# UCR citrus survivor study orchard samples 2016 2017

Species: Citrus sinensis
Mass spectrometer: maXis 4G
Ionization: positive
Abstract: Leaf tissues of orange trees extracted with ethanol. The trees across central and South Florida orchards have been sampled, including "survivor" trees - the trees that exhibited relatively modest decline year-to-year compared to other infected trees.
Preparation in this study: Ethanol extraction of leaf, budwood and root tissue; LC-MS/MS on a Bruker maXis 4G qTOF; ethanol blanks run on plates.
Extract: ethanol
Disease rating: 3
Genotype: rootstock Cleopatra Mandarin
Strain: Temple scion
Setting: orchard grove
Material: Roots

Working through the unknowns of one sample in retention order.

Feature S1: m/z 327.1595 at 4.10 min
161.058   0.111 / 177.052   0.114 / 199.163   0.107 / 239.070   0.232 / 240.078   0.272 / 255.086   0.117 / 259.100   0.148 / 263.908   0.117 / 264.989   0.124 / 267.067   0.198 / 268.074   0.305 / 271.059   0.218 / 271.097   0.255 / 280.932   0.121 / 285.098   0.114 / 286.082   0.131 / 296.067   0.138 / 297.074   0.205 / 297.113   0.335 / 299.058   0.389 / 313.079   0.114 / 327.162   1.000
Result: Ion formula probably C20H23O4+. Some main peaks are unassigned, so the spectrum may be mixed.

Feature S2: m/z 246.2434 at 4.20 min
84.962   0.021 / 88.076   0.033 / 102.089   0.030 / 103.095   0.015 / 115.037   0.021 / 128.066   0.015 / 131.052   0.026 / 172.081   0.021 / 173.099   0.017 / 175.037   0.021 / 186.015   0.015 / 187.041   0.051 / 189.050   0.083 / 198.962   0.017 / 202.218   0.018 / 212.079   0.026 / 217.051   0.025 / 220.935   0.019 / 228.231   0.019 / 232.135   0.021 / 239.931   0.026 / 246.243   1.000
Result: Ion formula probably C14H32NO2+.

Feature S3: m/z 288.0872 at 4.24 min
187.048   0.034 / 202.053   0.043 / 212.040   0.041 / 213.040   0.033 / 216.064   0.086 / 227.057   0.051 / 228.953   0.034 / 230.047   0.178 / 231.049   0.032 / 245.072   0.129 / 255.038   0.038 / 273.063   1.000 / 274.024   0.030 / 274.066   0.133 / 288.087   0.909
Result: Ion formula probably C15H14NO5+. This scan alone may not settle the call.
Fragment ions: 230.047 C12H8NO4+ loss of C3H6O; 288.087 C15H14NO5+ (precursor)

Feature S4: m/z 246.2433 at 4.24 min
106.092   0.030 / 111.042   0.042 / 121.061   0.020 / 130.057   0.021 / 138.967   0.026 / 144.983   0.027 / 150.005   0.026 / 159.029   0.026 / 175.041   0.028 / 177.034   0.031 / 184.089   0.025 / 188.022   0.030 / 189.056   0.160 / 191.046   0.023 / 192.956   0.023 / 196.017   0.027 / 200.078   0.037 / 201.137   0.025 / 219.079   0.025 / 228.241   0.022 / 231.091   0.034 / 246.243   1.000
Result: Composition C14H32NO2+; not identified further. This scan alone may not settle the call.

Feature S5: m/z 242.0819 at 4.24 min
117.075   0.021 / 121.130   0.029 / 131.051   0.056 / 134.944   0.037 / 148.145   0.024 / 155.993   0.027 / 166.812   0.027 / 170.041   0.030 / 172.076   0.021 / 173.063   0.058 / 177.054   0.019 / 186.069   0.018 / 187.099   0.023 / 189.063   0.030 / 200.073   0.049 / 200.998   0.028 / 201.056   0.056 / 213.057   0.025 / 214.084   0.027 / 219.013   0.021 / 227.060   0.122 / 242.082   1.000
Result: Composition C14H12NO3+; not identified further. This scan alone may not settle the call.

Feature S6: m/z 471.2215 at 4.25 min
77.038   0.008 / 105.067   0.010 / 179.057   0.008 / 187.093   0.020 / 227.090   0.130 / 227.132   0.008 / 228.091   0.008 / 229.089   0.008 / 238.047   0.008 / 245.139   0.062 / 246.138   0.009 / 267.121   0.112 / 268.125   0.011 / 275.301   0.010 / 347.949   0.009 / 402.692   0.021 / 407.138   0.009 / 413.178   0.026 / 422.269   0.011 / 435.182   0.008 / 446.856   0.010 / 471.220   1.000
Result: Ion formula probably C21H36NaO10+.
Fragment ions: 77.038 C6H5+; 179.057 C6H11O6+; 187.093 C7H16NaO4+; 471.220 C21H36NaO10+ (precursor)
Ranked candidates for C21H36O10 [M+Na]+: CC(O)COC(=O)CCCCC(=O)OCC(C)OC(=O)CCCCC(=O)OCC(C)O (in silico), p=8%; CC(COC(=O)CCCCC(=O)OCCCO)OC(=O)CCCCC(=O)OCCCO (in silico), p=4%; not listed, p=88%

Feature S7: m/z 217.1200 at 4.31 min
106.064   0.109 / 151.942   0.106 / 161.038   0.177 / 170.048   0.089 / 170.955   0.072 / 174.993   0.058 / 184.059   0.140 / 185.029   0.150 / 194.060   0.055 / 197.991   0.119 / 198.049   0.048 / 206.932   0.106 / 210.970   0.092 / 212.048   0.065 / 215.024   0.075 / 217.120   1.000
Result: Ion formula probably C12H18NaO2+. This ion alone may not settle the call.

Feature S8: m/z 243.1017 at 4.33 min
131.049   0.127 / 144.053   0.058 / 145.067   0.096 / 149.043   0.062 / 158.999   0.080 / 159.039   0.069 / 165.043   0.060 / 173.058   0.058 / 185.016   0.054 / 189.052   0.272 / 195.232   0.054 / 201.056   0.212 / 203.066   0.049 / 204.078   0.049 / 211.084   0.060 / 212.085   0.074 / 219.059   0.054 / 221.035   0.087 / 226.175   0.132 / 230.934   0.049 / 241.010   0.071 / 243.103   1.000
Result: Composition C15H15O3+; not identified further.

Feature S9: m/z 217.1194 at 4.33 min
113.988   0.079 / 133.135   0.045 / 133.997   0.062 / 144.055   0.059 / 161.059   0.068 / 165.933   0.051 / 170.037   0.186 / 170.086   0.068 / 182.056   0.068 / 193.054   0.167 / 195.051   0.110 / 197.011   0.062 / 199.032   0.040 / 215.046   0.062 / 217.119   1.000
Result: Composition C12H18NaO2+; not identified further. This ion alone may not settle the call.

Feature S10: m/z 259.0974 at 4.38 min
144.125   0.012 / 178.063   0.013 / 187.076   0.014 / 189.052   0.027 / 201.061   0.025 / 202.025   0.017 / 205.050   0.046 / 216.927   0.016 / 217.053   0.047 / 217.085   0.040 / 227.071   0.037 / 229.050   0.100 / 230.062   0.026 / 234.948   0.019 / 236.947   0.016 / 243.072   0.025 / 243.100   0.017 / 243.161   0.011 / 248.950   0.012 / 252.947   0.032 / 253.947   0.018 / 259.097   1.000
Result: Ion formula probably C15H15O4+.

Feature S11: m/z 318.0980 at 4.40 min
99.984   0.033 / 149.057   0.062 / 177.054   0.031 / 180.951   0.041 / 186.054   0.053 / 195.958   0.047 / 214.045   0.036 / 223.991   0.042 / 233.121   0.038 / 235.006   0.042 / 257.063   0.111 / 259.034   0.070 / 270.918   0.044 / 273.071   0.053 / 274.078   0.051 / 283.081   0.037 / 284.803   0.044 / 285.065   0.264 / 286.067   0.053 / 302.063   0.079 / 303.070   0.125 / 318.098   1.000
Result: Ion formula probably C16H16NO6+.

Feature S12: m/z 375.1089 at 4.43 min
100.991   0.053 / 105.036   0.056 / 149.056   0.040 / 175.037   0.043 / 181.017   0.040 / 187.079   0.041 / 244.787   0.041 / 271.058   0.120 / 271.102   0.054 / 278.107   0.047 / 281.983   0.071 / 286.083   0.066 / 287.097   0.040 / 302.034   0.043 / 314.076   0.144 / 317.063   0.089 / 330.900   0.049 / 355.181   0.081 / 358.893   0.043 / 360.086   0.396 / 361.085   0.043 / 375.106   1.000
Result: Composition C19H19O8+; not identified further. This scan alone may not settle the call.

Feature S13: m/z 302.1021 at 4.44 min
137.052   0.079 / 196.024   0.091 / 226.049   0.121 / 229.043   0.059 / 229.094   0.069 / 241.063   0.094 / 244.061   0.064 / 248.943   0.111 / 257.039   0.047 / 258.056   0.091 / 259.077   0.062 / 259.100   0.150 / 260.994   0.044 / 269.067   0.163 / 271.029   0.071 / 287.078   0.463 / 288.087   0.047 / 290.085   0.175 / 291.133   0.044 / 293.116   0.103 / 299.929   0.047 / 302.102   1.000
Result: Ion formula probably C16H16NO5+.

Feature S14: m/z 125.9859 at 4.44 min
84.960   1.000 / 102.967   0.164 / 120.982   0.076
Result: Likely calcium adduct ion: CaC3H4NO2+.

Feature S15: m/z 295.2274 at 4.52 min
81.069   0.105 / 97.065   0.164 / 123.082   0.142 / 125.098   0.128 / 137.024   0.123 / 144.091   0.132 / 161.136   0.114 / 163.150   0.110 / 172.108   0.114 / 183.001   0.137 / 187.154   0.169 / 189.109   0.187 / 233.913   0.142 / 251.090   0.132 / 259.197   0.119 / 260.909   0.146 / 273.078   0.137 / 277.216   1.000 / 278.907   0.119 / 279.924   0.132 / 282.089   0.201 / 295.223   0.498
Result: Composition C18H31O3+; not identified further.
